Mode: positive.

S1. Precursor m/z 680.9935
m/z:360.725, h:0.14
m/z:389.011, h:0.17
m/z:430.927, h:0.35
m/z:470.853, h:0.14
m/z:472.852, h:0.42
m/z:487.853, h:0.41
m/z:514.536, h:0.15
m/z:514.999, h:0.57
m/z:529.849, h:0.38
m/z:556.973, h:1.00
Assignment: Reads as inorganic or metal-containing ion. RT = 3295 s

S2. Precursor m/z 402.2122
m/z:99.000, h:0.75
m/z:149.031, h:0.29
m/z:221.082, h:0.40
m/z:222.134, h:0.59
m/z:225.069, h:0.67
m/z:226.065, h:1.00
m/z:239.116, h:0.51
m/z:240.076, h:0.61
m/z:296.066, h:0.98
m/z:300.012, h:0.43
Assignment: Reads as siloxane background ion. A better scan would help confirm this. RT = 3297 s

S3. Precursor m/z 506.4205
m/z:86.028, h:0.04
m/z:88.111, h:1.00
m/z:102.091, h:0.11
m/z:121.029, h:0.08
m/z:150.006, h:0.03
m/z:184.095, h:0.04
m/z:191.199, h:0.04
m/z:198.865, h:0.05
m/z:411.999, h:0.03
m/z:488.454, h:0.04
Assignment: Best ion formula, uncertain: C31H56NO4+. RT = 3299 s.
Peaks:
- 121.029 = C7H5O2+
- 102.091 = C5H12NO+
- 88.111 = C5H14N+

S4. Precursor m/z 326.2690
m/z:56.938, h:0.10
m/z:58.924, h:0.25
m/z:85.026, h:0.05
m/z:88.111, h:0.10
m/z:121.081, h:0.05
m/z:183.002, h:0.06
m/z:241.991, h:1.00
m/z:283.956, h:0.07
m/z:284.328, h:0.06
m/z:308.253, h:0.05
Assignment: Best ion formula, uncertain: C19H36NO3+. Much of the strong signal is not assigned to this ion. RT = 3296 s

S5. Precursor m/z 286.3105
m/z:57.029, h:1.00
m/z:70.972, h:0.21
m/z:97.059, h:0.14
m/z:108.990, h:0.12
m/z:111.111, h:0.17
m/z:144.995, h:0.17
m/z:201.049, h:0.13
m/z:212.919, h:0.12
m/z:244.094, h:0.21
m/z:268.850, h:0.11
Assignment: Best ion formula, uncertain: C18H40NO+. Much of the strong signal is not assigned to this ion. RT = 3297 s

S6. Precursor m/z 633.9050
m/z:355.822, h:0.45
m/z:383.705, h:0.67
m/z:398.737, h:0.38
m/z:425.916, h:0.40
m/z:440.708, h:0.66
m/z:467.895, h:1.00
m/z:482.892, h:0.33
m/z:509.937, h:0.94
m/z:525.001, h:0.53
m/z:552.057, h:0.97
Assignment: Reads as inorganic or metal-containing ion. RT = 3296 s

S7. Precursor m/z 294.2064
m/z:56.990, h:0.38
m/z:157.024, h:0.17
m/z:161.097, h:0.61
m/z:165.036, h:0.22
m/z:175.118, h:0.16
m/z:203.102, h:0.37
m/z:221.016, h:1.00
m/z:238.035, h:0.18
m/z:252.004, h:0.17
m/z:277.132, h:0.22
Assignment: Best ion formula, uncertain: C17H28NO3+. Much of the strong signal is not assigned to this ion. RT = 3297 s

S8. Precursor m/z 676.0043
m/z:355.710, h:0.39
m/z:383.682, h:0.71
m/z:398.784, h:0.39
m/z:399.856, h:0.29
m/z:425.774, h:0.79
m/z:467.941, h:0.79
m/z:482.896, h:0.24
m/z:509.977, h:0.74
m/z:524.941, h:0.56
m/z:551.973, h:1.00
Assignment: Reads as inorganic or metal-containing ion. RT = 3297 s

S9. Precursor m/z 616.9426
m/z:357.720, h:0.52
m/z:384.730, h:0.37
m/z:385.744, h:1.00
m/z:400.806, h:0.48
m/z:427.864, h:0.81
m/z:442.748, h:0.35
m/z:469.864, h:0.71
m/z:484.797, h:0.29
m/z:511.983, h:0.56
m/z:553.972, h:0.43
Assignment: Reads as inorganic or metal-containing ion. RT = 3297 s

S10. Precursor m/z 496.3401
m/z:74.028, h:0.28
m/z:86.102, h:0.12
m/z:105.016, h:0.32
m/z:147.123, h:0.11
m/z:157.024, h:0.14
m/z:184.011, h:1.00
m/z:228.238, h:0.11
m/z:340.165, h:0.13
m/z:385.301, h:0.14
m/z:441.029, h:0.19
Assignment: The ion is C24H51NO7P+. A better scan would help confirm this. Much of the strong signal is not assigned to this ion. RT = 3297 s

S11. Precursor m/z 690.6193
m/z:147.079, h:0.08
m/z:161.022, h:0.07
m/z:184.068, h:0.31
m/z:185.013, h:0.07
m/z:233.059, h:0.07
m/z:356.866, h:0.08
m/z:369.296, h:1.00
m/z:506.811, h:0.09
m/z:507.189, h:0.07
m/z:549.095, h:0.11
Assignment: Best ion formula, uncertain: C47H80NO2+. A better scan would help confirm this. Much of the strong signal is not assigned to this ion. RT = 3297 s

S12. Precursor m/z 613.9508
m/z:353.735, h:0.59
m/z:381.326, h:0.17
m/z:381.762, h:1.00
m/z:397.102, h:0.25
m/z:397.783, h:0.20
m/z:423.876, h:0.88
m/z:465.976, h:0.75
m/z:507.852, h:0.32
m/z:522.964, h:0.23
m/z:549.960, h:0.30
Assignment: Reads as inorganic or metal-containing ion. RT = 3299 s

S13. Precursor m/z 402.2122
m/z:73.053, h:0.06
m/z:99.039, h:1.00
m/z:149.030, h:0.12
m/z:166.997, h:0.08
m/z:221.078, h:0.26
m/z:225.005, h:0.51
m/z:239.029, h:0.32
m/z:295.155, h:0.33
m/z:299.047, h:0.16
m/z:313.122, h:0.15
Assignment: Reads as siloxane background ion. A better scan would help confirm this. RT = 3296 s

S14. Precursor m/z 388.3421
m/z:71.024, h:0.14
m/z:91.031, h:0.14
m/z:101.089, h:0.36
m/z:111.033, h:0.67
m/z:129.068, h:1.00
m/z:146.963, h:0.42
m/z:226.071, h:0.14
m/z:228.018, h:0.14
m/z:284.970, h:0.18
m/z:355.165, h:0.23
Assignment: Best ion formula, uncertain: C22H46NO4+. A better scan would help confirm this. Much of the strong signal is not assigned to this ion. RT = 3295 s

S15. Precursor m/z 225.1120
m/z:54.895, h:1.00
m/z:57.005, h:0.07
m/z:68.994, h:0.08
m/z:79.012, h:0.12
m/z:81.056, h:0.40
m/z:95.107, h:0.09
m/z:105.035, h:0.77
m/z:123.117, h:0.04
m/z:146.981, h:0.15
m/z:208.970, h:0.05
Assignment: The ion is C12H17O4+. A better scan would help confirm this. RT = 3299 s

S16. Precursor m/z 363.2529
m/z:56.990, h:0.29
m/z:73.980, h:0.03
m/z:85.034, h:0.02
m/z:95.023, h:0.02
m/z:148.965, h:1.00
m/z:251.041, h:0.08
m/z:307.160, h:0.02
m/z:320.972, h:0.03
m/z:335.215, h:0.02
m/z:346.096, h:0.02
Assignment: The ion is C22H35O4+. A better scan would help confirm this. Much of the strong signal is not assigned to this ion. RT = 3298 s

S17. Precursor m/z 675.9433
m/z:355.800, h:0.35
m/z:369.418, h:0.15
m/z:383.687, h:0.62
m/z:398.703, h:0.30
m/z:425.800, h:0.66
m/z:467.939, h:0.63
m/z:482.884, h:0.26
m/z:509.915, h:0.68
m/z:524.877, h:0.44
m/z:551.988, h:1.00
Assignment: Reads as inorganic or metal-containing ion. RT = 3299 s

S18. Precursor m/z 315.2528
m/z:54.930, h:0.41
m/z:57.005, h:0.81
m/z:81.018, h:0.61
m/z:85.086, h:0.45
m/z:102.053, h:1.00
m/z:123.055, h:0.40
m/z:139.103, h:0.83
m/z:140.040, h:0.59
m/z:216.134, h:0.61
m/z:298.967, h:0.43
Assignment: Best ion formula, uncertain: C18H35O4+. Much of the strong signal is not assigned to this ion. RT = 3298 s

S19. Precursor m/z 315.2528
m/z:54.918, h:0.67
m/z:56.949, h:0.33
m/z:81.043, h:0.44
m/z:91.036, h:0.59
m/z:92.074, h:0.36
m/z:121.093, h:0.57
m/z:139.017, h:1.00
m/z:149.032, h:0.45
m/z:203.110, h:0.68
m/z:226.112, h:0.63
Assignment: Best ion formula, uncertain: C18H35O4+. Much of the strong signal is not assigned to this ion. RT = 3296 s

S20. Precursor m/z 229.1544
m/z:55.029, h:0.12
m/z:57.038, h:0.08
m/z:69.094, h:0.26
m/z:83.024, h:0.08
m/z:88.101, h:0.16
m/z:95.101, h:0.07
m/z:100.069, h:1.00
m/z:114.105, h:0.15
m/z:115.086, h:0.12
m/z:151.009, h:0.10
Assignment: Best ion formula, uncertain: C11H21N2O3+. A better scan would help confirm this. Much of the strong signal is not assigned to this ion. RT = 3298 s

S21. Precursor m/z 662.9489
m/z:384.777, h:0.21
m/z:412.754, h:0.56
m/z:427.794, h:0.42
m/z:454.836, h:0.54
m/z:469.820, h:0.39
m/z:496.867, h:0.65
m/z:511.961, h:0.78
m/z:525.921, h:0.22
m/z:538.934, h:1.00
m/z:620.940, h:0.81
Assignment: Reads as inorganic or metal-containing ion. RT = 3298 s

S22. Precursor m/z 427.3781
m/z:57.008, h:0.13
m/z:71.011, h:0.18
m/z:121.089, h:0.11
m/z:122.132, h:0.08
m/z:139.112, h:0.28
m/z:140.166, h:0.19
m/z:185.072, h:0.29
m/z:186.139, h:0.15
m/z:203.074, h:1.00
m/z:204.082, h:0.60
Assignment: The ion is C26H51O4+. A better scan would help confirm this. Much of the strong signal is not assigned to this ion. RT = 3298 s

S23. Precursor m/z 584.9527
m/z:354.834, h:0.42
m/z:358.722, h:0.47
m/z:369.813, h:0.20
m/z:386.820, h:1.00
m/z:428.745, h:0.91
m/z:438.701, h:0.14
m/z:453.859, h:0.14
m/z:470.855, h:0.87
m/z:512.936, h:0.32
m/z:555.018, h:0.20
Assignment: Reads as inorganic or metal-containing ion. RT = 3299 s

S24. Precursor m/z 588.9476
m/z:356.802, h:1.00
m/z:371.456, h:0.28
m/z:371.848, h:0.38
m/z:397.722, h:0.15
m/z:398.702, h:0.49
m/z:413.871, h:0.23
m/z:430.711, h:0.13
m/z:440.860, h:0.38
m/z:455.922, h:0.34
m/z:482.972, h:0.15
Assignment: Reads as inorganic or metal-containing ion. RT = 3297 s

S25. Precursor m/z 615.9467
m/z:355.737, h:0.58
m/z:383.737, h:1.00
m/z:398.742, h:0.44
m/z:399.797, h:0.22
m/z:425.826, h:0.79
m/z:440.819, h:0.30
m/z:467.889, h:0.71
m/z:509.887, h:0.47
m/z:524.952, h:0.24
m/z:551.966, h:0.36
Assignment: Reads as inorganic or metal-containing ion. RT = 3297 s

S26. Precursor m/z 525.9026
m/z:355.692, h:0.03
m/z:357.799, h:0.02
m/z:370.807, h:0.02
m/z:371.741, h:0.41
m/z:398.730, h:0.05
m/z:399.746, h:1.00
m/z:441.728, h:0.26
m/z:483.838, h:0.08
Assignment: Reads as inorganic or metal-containing ion. RT = 3295 s

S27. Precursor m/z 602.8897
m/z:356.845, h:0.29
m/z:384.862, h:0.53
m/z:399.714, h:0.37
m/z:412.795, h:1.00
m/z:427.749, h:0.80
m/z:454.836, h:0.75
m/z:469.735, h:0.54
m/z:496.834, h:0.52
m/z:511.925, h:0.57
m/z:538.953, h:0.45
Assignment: Reads as inorganic or metal-containing ion. RT = 3295 s

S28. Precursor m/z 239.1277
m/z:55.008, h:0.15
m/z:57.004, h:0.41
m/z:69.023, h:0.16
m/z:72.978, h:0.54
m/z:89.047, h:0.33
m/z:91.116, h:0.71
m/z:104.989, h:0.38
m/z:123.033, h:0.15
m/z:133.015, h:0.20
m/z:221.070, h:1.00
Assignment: Best ion formula, uncertain: C13H19O4+. A better scan would help confirm this. Much of the strong signal is not assigned to this ion. RT = 3296 s

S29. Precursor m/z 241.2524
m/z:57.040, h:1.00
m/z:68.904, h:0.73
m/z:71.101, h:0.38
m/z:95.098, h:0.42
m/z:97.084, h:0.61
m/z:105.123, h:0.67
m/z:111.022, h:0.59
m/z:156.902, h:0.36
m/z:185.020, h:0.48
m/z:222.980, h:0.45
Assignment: Best ion formula, uncertain: C16H33O+. Much of the strong signal is not assigned to this ion. RT = 3296 s

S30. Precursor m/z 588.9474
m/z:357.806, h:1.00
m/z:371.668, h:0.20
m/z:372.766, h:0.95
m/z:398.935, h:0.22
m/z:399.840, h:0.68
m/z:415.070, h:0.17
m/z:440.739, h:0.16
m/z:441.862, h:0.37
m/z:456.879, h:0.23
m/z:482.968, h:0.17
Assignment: Reads as inorganic or metal-containing ion. RT = 3299 s

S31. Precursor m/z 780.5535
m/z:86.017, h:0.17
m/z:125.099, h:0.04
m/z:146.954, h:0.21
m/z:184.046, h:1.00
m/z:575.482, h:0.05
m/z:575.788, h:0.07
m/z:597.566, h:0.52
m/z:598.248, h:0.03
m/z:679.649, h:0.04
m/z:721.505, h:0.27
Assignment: Best ion formula, uncertain: C44H79NO8P+. RT = 3297 s

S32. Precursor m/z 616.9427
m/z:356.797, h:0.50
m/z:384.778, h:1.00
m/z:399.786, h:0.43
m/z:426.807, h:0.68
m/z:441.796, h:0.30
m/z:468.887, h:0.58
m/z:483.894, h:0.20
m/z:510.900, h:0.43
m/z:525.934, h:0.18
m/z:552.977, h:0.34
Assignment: Reads as inorganic or metal-containing ion. RT = 3296 s

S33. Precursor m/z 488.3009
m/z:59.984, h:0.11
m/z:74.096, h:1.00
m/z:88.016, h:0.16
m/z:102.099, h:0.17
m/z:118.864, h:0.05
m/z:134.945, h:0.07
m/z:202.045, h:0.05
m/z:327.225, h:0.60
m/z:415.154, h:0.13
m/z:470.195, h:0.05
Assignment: Best ion formula, uncertain: C28H42NO6+. RT = 3298 s.
Peaks:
- 74.096 = C4H12N+

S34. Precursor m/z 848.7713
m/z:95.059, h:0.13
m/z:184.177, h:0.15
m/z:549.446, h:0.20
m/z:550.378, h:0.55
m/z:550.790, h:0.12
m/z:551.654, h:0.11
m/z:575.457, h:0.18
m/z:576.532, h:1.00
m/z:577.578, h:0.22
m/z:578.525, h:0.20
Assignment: Best ion formula, uncertain: C53H102NO6+. RT = 3296 s

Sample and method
Source: Homo sapiens
Instrument: Orbitrap Eclipse
Study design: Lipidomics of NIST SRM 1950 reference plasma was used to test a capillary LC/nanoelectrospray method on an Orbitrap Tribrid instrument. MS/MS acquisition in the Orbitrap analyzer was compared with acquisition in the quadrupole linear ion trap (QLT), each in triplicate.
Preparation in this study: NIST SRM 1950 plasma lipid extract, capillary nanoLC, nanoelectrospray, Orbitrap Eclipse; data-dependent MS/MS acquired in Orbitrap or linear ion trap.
Method: MS/MS in quadrupole linear ion trap
Material: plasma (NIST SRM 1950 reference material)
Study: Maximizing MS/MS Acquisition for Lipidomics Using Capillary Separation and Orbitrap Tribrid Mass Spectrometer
Tags: lipidomics, nanoLC, tribrid instrument
